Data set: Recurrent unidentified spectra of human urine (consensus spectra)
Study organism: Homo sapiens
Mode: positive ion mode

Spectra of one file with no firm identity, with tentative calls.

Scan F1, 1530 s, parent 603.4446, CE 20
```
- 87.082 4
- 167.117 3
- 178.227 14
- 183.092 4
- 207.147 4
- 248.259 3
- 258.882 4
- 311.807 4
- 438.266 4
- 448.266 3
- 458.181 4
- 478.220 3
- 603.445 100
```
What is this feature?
Composition C31H64NaO9+; not identified further. Another ion of the same compound would help confirm this.

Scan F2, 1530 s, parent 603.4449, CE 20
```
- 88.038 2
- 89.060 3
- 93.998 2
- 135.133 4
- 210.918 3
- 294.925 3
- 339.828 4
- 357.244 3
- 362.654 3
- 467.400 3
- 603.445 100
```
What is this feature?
Composition C31H64NaO9+; not identified further. Another ion of the same compound would help confirm this.

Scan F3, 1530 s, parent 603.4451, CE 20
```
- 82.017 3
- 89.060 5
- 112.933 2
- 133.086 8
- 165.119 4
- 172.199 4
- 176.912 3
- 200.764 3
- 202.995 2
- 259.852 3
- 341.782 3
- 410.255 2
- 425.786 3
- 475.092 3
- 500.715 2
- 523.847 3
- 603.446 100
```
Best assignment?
Composition C31H64NaO9+; not identified further. Another ion of the same compound would help confirm this.

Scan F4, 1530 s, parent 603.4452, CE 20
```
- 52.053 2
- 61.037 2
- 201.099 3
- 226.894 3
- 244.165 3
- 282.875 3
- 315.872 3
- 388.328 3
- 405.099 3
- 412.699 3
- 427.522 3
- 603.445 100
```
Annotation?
Composition C31H64NaO9+; not identified further. Another ion of the same compound would help confirm this.

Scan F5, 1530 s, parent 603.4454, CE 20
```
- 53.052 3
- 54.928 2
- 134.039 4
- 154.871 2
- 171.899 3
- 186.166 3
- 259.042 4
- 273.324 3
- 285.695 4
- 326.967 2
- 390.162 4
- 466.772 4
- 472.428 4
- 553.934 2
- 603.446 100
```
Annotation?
Composition C31H64NaO9+; not identified further. Another ion of the same compound would help confirm this.

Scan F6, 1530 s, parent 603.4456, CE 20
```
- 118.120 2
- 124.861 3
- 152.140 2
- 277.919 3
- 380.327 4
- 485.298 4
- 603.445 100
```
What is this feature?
Composition C31H64NaO9+; not identified further. Another ion of the same compound would help confirm this.

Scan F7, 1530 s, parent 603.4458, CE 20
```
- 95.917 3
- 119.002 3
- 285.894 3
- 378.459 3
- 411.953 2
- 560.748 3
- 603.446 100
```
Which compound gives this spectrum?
Composition C31H64NaO9+; not identified further. Another ion of the same compound would help confirm this.

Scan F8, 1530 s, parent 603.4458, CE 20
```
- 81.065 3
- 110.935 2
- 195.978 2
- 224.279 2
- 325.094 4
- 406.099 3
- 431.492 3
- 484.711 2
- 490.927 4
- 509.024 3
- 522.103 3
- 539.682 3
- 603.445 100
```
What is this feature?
Composition C31H64NaO9+; not identified further. Another ion of the same compound would help confirm this.

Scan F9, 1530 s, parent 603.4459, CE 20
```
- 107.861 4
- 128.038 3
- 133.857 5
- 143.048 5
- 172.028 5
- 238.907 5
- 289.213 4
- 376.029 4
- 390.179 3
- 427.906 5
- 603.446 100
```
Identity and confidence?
Composition C31H64NaO9+; not identified further. Another ion of the same compound would help confirm this.

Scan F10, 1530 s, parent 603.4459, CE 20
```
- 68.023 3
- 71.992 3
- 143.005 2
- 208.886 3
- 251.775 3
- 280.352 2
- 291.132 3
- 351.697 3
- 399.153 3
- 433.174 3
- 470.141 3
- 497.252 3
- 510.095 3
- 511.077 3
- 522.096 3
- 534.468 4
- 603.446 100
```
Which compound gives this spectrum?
Composition C31H64NaO9+; not identified further. Another ion of the same compound would help confirm this.

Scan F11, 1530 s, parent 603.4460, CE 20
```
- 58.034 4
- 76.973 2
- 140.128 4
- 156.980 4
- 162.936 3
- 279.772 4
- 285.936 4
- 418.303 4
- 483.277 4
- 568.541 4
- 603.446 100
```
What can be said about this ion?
Composition C31H64NaO9+; not identified further. Another ion of the same compound would help confirm this.

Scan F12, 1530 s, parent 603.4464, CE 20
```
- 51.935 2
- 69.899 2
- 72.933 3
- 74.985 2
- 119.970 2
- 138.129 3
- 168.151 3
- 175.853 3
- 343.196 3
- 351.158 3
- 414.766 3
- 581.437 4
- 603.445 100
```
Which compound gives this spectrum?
Composition C31H64NaO9+; not identified further. Another ion of the same compound would help confirm this.

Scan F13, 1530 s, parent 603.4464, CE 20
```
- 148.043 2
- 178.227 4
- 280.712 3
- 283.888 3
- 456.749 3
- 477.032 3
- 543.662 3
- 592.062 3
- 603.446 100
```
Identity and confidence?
Composition C31H64NaO9+; not identified further. Another ion of the same compound would help confirm this.

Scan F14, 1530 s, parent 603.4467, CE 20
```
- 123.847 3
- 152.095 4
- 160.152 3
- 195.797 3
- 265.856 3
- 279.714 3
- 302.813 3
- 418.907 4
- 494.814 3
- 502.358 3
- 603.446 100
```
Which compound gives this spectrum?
Composition C31H64NaO9+; not identified further. Another ion of the same compound would help confirm this.

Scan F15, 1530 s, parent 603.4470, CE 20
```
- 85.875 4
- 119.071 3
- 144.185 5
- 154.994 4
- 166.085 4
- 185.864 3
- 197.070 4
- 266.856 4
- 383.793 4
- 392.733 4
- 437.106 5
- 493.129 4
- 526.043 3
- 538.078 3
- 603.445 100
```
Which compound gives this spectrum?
Composition C31H64NaO9+; not identified further. Another ion of the same compound would help confirm this.

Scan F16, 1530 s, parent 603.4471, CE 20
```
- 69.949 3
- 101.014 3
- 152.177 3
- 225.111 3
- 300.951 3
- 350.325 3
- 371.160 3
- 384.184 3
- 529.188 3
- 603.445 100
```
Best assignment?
Composition C31H64NaO9+; not identified further. Another ion of the same compound would help confirm this.

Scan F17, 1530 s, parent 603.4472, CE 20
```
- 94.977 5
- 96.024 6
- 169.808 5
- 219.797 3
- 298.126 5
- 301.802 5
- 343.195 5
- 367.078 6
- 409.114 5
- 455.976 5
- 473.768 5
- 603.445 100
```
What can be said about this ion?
Ion formula probably C31H64NaO9+. Another ion of the same compound would help confirm this.

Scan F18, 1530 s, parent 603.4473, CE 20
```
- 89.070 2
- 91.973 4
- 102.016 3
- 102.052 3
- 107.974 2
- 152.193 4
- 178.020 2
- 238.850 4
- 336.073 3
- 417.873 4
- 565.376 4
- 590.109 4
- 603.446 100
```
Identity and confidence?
Ion formula probably C31H64NaO9+. Another ion of the same compound would help confirm this.

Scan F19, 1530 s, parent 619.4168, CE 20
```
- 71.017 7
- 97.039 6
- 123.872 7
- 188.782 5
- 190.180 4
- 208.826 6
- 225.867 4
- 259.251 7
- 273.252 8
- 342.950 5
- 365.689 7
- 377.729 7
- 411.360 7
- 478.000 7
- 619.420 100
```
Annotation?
Ion formula probably C31H64KO9+. Another ion of the same compound would help confirm this.

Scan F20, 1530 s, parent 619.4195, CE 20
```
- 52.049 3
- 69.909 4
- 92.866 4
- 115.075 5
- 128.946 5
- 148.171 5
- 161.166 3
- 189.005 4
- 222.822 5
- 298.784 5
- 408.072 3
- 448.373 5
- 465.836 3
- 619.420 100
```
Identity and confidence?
Composition C31H64KO9+; not identified further. Another ion of the same compound would help confirm this.

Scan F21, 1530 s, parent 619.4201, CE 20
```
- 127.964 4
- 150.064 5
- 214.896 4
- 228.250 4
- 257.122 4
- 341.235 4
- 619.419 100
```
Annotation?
Composition C31H64KO9+; not identified further. Another ion of the same compound would help confirm this.

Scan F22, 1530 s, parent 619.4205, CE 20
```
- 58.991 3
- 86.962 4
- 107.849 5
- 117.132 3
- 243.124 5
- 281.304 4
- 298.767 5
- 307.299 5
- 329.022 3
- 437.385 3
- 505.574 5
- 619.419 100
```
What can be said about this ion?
Ion formula probably C31H64KO9+. Another ion of the same compound would help confirm this.
